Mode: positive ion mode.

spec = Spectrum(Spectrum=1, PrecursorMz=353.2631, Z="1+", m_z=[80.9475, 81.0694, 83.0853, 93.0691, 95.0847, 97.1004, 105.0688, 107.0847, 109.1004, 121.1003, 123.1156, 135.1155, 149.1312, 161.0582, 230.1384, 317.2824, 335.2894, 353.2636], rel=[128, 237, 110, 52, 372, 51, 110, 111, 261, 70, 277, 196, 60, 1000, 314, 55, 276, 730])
Best ion formula, uncertain: C19H38NaO4+. Observed at 378 s.

spec = Spectrum(Spectrum=2, PrecursorMz=352.3177, Z="1+", m_z=[81.0693, 83.0849, 93.0692, 95.0847, 97.1003, 107.0846, 109.1003, 111.1160, 121.0999, 123.1156, 135.1156, 137.1312, 149.1312, 307.2950, 311.2368, 317.2807, 335.2913, 352.3176], rel=[648, 215, 107, 693, 158, 115, 498, 67, 165, 220, 141, 109, 76, 93, 81, 158, 1000, 256], label=["C6H9+", "C6H11+", "C7H9+", "C7H11+", "C7H13+", "C8H11+", "C8H13+", "C8H15+", "C9H13+", "C9H15+", "C10H15+", "C10H17+", "C11H17+", "", "", "C22H37O+ loss of H2O + NH3", "C22H39O2+ loss of NH3", "precursor"])
A weak lead: FA 22:3, C22H38O2, [M+NH4]+. Observed at 367 s.

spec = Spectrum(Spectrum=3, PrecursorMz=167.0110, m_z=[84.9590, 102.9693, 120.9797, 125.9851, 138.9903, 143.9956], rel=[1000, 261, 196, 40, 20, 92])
Reads as inorganic or metal-containing ion. Observed at 365 s.

spec = Spectrum(Spectrum=4, PrecursorMz=688.4717, Z="1+", m_z=[83.0486, 107.0481, 149.0580, 163.1105, 219.1002, 219.1731, 267.1202, 323.1825, 379.2460, 415.1707, 433.1816, 436.1334, 471.2332, 489.2444, 527.2967, 545.3065, 563.7864, 688.4677], rel=[55, 59, 88, 152, 30, 138, 1000, 841, 116, 433, 378, 27, 454, 316, 473, 142, 27, 104], label=["C5H7O+", "C7H7O+", "C9H9O2+", "C11H15O+", "", "C15H23O+", "C14H19O5+", "C18H27O5+", "C22H35O5+", "", "C23H29O8+", "", "", "C27H37O8+ loss of C13H29N", "", "C31H45O8+ loss of C9H21N", "", "precursor"])
Ion C40H66NO8+, likely [M+NH4]+ of C40H62O8; structure open. Class: Benzene and substituted derivatives. Observed at 387 s.

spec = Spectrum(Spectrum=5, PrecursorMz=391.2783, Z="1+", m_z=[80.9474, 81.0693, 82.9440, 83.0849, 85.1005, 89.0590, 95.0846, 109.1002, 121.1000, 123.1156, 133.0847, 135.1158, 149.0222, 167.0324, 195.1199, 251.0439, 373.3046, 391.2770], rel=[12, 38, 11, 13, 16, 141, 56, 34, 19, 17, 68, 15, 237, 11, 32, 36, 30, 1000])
By mass alone: 135.1158 C10H15+, 133.0847 C6H13O3+, 123.1156 C9H15+, 121.1000 C9H13+, 109.1002 C8H13+, 95.0846 C7H11+, 89.0590 C4H9O2+, 85.1005 C6H13+, 83.0849 C6H11+, 81.0693 C6H9+. Commonly read as 133.0847 (polyethylene glycol unit), 89.0590 (polyethylene glycol unit), though other structures fit. Observed at 388 s.

spec = Spectrum(Spectrum=6, PrecursorMz=492.3192, Z="1+", m_z=[81.0694, 83.0849, 89.0591, 95.0847, 109.1002, 133.0846, 251.0445, 281.2448, 307.1062, 363.1689, 419.2308, 475.2920], rel=[15, 18, 19, 20, 11, 11, 383, 1000, 490, 819, 332, 96], label=["", "", "", "", "", "", "C12H12O4P+", "", "C16H20O4P+ loss of C12H27N", "C20H28O4P+ loss of C8H19N", "C24H36O4P+ loss of C4H11N", "C28H44O4P+ loss of NH3"])
Ion C28H47NO4P+, likely [M+NH4]+ of C28H43O4P; structure open. Observed at 374 s.
Candidates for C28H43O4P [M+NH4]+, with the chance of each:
0.45 bis(2,4-ditert-butylphenyl) hydrogen phosphate, CC(C)(C)c1ccc(OP(=O)(O)Oc2ccc(C(C)(C)C)cc2C(C)(C)C)c(C(C)(C)C)c1
0.06 bis(2,6-ditert-butylphenyl) hydrogen phosphate, CC(C)(C)c1cccc(C(C)(C)C)c1OP(=O)(O)Oc1c(C(C)(C)C)cccc1C(C)(C)C
0.03 bis(3,5-ditert-butylphenyl) hydrogen phosphate, CC(C)(C)c1cc(OP(=O)(O)Oc2cc(C(C)(C)C)cc(C(C)(C)C)c2)cc(C(C)(C)C)c1
0.46 none of these

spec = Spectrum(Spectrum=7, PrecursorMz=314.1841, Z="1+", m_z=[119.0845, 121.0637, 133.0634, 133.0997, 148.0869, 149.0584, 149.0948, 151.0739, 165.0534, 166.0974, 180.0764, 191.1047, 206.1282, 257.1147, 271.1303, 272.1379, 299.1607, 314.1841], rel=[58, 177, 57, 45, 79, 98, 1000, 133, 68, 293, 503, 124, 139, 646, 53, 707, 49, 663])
Losses from the precursor: C3H6 to 272.1379. By mass alone: 149.0948 C10H13O+, 121.0637 C8H9O+, 119.0845 C9H11+. Ranked ion formulas (unconfirmed): C18H24N3O2+, score 0.22. Observed at 373 s.

spec = Spectrum(Spectrum=8, PrecursorMz=475.2927, Z="1+", m_z=[251.0446, 281.2458, 307.1063, 363.1689, 419.2310], rel=[782, 44, 686, 1000, 139], label=["C12H12O4P+", "", "C16H20O4P+ loss of C12H24", "C20H28O4P+ loss of C8H16", "C24H36O4P+ loss of C4H8"])
Tentatively bis(2,4-ditert-butylphenyl) hydrogen phosphate, CC(C)(C)c1ccc(OP(=O)(O)Oc2ccc(C(C)(C)C)cc2C(C)(C)C)c(C(C)(C)C)c1 (C28H43O4P, [M+H]+). Class: Organic phosphoric acids and derivatives. Observed at 375 s.
Candidates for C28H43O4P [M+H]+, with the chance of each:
0.51 bis(2,4-ditert-butylphenyl) hydrogen phosphate, CC(C)(C)c1ccc(OP(=O)(O)Oc2ccc(C(C)(C)C)cc2C(C)(C)C)c(C(C)(C)C)c1
0.49 none of these

spec = Spectrum(Spectrum=9, PrecursorMz=540.4415, Z="1+", m_z=[87.0432, 88.0748, 89.0590, 107.0697, 109.1006, 131.0692, 133.0847, 175.0937, 177.1109, 200.7665, 226.0178, 239.1467, 256.2615, 283.1722, 283.2598, 284.2915, 311.2925, 327.1983], rel=[27, 18, 1000, 20, 18, 20, 787, 19, 181, 19, 15, 78, 124, 31, 20, 21, 89, 452], label=["", "", "", "", "", "", "", "", "", "", "", "C10H23O6+", "C16H34NO+", "", "", "", "", "C14H31O8+"])
Tentatively CCCCCCCCCCCCCCOCCOCCOCCOCCOCCOCCOCCO or a related isomer (C28H58O8, [M+NH4]+). Class: Organooxygen compounds. Observed at 380 s.
Candidates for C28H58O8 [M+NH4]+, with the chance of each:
0.60 CCCCCCCCCCCCCCOCCOCCOCCOCCOCCOCCOCCO
0.40 none of these

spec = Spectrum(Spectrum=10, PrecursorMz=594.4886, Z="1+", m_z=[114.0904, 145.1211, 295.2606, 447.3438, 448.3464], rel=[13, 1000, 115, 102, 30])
Ranked ion formulas (unconfirmed): C32H68NO8+, score 0.55. Top candidate: [M+NH4]+ of C32H64O8. If C32H68NO8+: fragment formulas: 295.2606 C19H35O2+, 145.1211 C8H17O2+. Observed at 392 s.

spec = Spectrum(Spectrum=11, PrecursorMz=343.2083, Z="1+", m_z=[111.0068, 139.0013, 157.0119, 163.0738, 175.0223, 213.0738], rel=[47, 645, 1000, 22, 119, 29], label=["C5H3O3+", "", "C6H5O5+ loss of C12H26O", "", "C6H7O6+ loss of C12H24", ""])
Tentatively tributyl (Z)-prop-1-ene-1,2,3-tricarboxylate, CCCCOC(=O)C=C(CC(=O)OCCCC)C(=O)OCCCC or a related isomer (C18H30O6, [M+H]+). Class: Carboxylic acids and derivatives. Observed at 371 s.

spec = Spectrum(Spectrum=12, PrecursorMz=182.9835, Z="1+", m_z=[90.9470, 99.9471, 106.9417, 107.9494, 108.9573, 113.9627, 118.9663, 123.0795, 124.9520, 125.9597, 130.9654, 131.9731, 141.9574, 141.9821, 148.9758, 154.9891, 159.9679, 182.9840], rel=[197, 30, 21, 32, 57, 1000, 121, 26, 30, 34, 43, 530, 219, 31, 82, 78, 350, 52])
Reads as inorganic or metal-containing ion. Observed at 399 s.

spec = Spectrum(Spectrum=13, PrecursorMz=226.1781, Z="1+", m_z=[79.0537, 81.0693, 93.0691, 95.0847, 107.0846, 114.9553, 115.9630, 116.9709, 121.1003, 131.0844, 132.9657, 149.1312, 161.9683, 163.1467, 173.1311, 191.1411, 209.1521, 226.1779], rel=[209, 719, 316, 759, 563, 355, 214, 231, 210, 474, 281, 176, 716, 306, 1000, 244, 211, 340], label=["C6H7+ loss of C7H17NO2", "C6H9+ loss of C7H15NO2", "C7H9+ loss of C6H15NO2", "C7H11+ loss of C6H13NO2", "C8H11+ loss of C5H13NO2", "", "", "", "C9H13+ loss of C4H11NO2", "C10H11+ loss of C3H13NO2", "", "C11H17+ loss of C2H7NO2", "", "C12H19+ loss of CH5NO2", "C13H17+ loss of 2 H2O + NH3", "C13H19O+ loss of H2O + NH3", "C13H21O2+ loss of NH3", "precursor"])
Ion C13H24NO2+, likely [M+H]+ of C13H23NO2; structure open. Observed at 398 s.

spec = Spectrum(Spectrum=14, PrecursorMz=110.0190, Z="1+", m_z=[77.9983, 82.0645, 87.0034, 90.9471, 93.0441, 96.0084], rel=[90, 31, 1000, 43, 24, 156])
Reads as magnesium adduct ion (MgC2H4N3O+). Observed at 393 s.

spec = Spectrum(Spectrum=15, PrecursorMz=487.2921, Z="1+", m_z=[263.0441, 319.1062, 375.1685, 431.2304, 487.2921], rel=[458, 562, 1000, 184, 16], label=["C13H12O4P+", "C17H20O4P+ loss of C12H24", "C21H28O4P+ loss of C8H16", "C25H36O4P+ loss of C4H8", "precursor"])
Tentatively CC(C)(C)c1cc2c(c(C(C)(C)C)c1)OP(=O)(O)Oc1c(cc(C(C)(C)C)cc1C(C)(C)C)C2 (C29H43O4P, [M+H]+). Class: Organic phosphoric acids and derivatives. Observed at 366 s.
Candidates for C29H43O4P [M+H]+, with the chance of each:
0.54 CC(C)(C)c1cc2c(c(C(C)(C)C)c1)OP(=O)(O)Oc1c(cc(C(C)(C)C)cc1C(C)(C)C)C2
0.04 CC(C)(C)c1ccc2c(C(C)(C)C)c1Cc1c(C(C)(C)C)ccc(c1C(C)(C)C)OP(=O)(O)O2
0.04 COP1(=O)Oc2c(cc(C(C)(C)C)cc2C(C)(C)C)-c2cc(C(C)(C)C)cc(C(C)(C)C)c2O1
0.04 CC(C)(C)c1cc2c(c(C(C)(C)C)c1)Cc1c(cc(C(C)(C)C)cc1C(C)(C)C)OP(=O)(O)O2
0.34 none of these

spec = Spectrum(Spectrum=16, PrecursorMz=504.3190, Z="1+", m_z=[263.0441, 319.1063, 375.1686, 431.2305, 487.2926], rel=[195, 406, 1000, 426, 245], label=["C13H12O4P+", "C17H20O4P+ loss of C12H27N", "C21H28O4P+ loss of C8H19N", "C25H36O4P+ loss of C4H11N", "C29H44O4P+ loss of NH3"])
Tentatively CC(C)(C)c1cc2c(c(C(C)(C)C)c1)OP(=O)(O)Oc1c(cc(C(C)(C)C)cc1C(C)(C)C)C2 (C29H43O4P, [M+NH4]+). Observed at 378 s.
Candidates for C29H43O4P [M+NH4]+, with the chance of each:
0.63 CC(C)(C)c1cc2c(c(C(C)(C)C)c1)OP(=O)(O)Oc1c(cc(C(C)(C)C)cc1C(C)(C)C)C2
0.37 none of these

spec = Spectrum(Spectrum=17, PrecursorMz=408.3646, Z="1+", m_z=[75.0437, 85.1005, 87.0435, 89.0590, 93.0539, 95.0850, 107.0693, 119.0692, 131.0690, 133.0847, 149.0802, 151.0953, 167.0900, 177.1107, 195.1209, 279.2138, 373.3091], rel=[112, 11, 15, 835, 27, 10, 63, 47, 46, 522, 51, 85, 220, 114, 1000, 12, 15], label=["C3H7O2+", "", "", "", "", "", "C4H11O3+", "C5H11O3+", "C6H11O3+", "", "C6H13O4+", "C6H15O4+", "C6H15O5+", "", "C8H19O5+", "", ""])
Tentatively 2-[2-[2-(2-tetradecoxyethoxy)ethoxy]ethoxy]ethanol, CCCCCCCCCCCCCCOCCOCCOCCOCCO or a related isomer (C22H46O5, [M+NH4]+). Class: Organooxygen compounds. A better scan would help confirm this. Observed at 383 s.
Candidates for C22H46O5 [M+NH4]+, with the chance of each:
0.59 2-[2-[2-(2-tetradecoxyethoxy)ethoxy]ethoxy]ethanol, CCCCCCCCCCCCCCOCCOCCOCCOCCO
0.41 none of these

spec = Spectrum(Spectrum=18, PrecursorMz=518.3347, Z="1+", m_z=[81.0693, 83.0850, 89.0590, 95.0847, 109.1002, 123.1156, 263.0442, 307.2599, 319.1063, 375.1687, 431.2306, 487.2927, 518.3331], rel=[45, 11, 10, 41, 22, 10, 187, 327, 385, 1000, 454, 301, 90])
Losses from the precursor: CH5N to 487.2927. Ranked ion formulas (unconfirmed): C30H49NO4P+, score 0.43. Observed at 385 s.

spec = Spectrum(Spectrum=19, PrecursorMz=702.4871, Z="1+", m_z=[83.0485, 107.0482, 149.0580, 161.0795, 163.1106, 219.1721, 267.1198, 323.1826, 414.9835, 415.1699, 433.1819, 471.2320, 489.2451, 526.8891, 527.2948, 545.3049, 575.2696, 702.4779], rel=[53, 73, 48, 42, 173, 50, 1000, 845, 38, 448, 377, 453, 307, 47, 478, 182, 39, 280], label=["C5H7O+", "C7H7O+", "C9H9O2+", "C7H13O4+", "C11H15O+", "C15H23O+", "C14H19O5+", "C18H27O5+", "", "", "C23H29O8+", "", "C27H37O8+", "", "", "C31H45O8+ loss of C10H23N", "", ""])
Tentatively COCC(COC)(COC(=O)CCc1cc(C(C)(C)C)c(O)c(C(C)(C)C)c1)COC(=O)CCc1cc(C(C)(C)C)c(O)c(C(C)(C)C)c1 or a related isomer (C41H64O8, [M+NH4]+). Observed at 387 s.

spec = Spectrum(Spectrum=20, PrecursorMz=828.5969, Z="1+", m_z=[81.0693, 83.0849, 87.0434, 89.0590, 95.0846, 97.1005, 109.1003, 121.1001, 133.0848, 177.1106, 309.2758, 335.2913, 353.3023], rel=[25, 19, 21, 176, 23, 19, 17, 11, 122, 25, 1000, 11, 23], label=["", "", "", "C4H9O2+", "", "", "", "", "C6H13O3+", "", "C20H37O2+", "", ""])
Tentatively CCCCCCCCC=CCCCCCCCC(=O)OCCOCCOCCOCCOCCOCCOCCOCCOCCOCCOCCOCCO or a related isomer (C42H82O14, [M+NH4]+). Observed at 398 s.
Candidates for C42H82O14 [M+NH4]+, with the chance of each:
0.68 CCCCCCCCC=CCCCCCCCC(=O)OCCOCCOCCOCCOCCOCCOCCOCCOCCOCCOCCOCCO
0.32 none of these

spec = Spectrum(Spectrum=21, PrecursorMz=452.3901, Z="1+", m_z=[89.0590, 93.0693, 101.0592, 107.0695, 119.0693, 133.0847, 151.0953, 177.1108, 195.1210, 211.1160, 239.1469], rel=[1000, 10, 23, 38, 11, 777, 96, 126, 53, 12, 826], label=["", "", "", "", "", "", "C6H15O4+", "", "C8H19O5+", "", "C10H23O6+"])
[M+NH4]+ of C24H50O6; probably CCCCCCCCCCCCCCOCCOCCOCCOCCOCCO or a near isomer. Class: Organooxygen compounds. Observed at 382 s.
Candidates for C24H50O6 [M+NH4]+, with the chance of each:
0.75 CCCCCCCCCCCCCCOCCOCCOCCOCCOCCO
0.25 none of these

spec = Spectrum(Spectrum=22, PrecursorMz=328.3177, Z="1+", m_z=[80.9472, 81.0693, 83.0848, 85.1005, 95.0847, 97.1004, 109.1003, 111.1158, 123.1156, 137.1310, 267.2651, 310.3071, 311.2911, 328.3174], rel=[10, 131, 88, 172, 260, 119, 111, 47, 54, 35, 20, 297, 1000, 930], label=["", "C6H9+", "C6H11+", "C6H13+", "C7H11+", "C7H13+", "C8H13+", "C8H15+", "C9H15+", "", "", "C20H40NO+ loss of H2O", "C20H39O2+ loss of NH3", "precursor"])
[M+H]+ of C20H41NO2; probably NAE 18:0, CCCCCCCCCCCCCCCCCC(=O)NCCO or a near isomer. Class: Organonitrogen compounds. Observed at 389 s.
Candidates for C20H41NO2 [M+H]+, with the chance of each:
0.82 NAE 18:0, CCCCCCCCCCCCCCCCCC(=O)NCCO
0.18 none of these

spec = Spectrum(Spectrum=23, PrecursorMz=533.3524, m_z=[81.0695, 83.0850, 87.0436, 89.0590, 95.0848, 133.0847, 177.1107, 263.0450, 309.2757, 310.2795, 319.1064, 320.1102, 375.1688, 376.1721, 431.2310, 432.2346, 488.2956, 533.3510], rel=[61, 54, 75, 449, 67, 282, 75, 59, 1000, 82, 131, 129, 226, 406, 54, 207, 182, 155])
Losses from the precursor: C2H7N to 488.2956. By mass alone: 133.0847 C6H13O3+, 95.0848 C7H11+, 89.0590 C4H9O2+, 87.0436 C4H7O2+, 83.0850 C6H11+, 81.0695 C6H9+. Commonly read as 133.0847 (polyethylene glycol unit), 89.0590 (polyethylene glycol unit), though other structures fit. Ranked ion formulas (unconfirmed): C30H49N2O6+, score 0.19. Observed at 391 s.

spec = Spectrum(Spectrum=24, PrecursorMz=496.4151, Z="1+", m_z=[83.0849, 85.1006, 89.0590, 95.0847, 107.0692, 109.1002, 119.0844, 123.1155, 133.0847, 145.0848, 177.1104, 181.1048, 221.1360, 255.1409, 283.1727, 367.2652, 404.3197, 479.3882], rel=[35, 150, 1000, 64, 51, 51, 42, 35, 410, 146, 142, 37, 33, 121, 196, 32, 31, 219], label=["", "C6H13+", "", "C7H11+", "C4H11O3+", "C8H13+", "C9H11+", "", "", "C7H13O3+", "", "", "", "C10H23O7+", "C12H27O7+", "", "", "C26H55O7+ loss of NH3"])
Tentatively 3,6,9,12,15,18-Hexaoxadotriacontan-1-ol, CCCCCCCCCCCCCCOCCOCCOCCOCCOCCOCCO or a related isomer (C26H54O7, [M+NH4]+). Class: Organooxygen compounds. Observed at 385 s.
Candidates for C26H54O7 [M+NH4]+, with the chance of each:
0.56 3,6,9,12,15,18-Hexaoxadotriacontan-1-ol, CCCCCCCCCCCCCCOCCOCCOCCOCCOCCOCCO
0.44 none of these

spec = Spectrum(Spectrum=25, PrecursorMz=674.4567, Z="1+", m_z=[83.0485, 101.0588, 107.0480, 149.0584, 159.0790, 161.0793, 163.1102, 219.1723, 267.1199, 323.1821, 379.2442, 415.1711, 433.1815, 471.2333, 489.2434, 527.2952, 545.3051, 583.3574], rel=[105, 53, 151, 122, 32, 63, 287, 141, 1000, 883, 42, 374, 206, 296, 139, 328, 45, 32], label=["C5H7O+", "C5H9O2+", "C7H7O+ hydroxybenzyl", "C9H9O2+", "", "C7H13O4+", "C11H15O+", "C15H23O+ (piece *Cc1cc(C(C)(C)C)c(O)c(C(C)(C)C)c1)", "C14H19O5+", "C18H27O5+", "C22H35O5+", "", "C23H29O8+", "", "C27H37O8+ loss of C12H27N", "", "C31H45O8+ loss of C8H19N", ""])
Likely CC(C)(C)c1cc(CCC(=O)OCC(CO)(CO)COC(=O)CCc2cc(C(C)(C)C)c(O)c(C(C)(C)C)c2)cc(C(C)(C)C)c1O (C39H60O8, [M+NH4]+). Class: Benzene and substituted derivatives. Observed at 386 s.
Candidates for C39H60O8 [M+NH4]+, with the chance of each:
0.77 CC(C)(C)c1cc(CCC(=O)OCC(CO)(CO)COC(=O)CCc2cc(C(C)(C)C)c(O)c(C(C)(C)C)c2)cc(C(C)(C)C)c1O
0.23 none of these

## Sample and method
Organism or sample type: Homo sapiens
MS platform: Q Exactive
Study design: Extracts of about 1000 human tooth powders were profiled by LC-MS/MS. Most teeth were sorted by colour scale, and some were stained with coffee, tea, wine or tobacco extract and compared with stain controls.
Clinical group: no disease reported
Extract: methanol-water (1:1)
Method: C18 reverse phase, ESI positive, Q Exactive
Material: tooth powder
Study: phase2 1000 teeth
Repository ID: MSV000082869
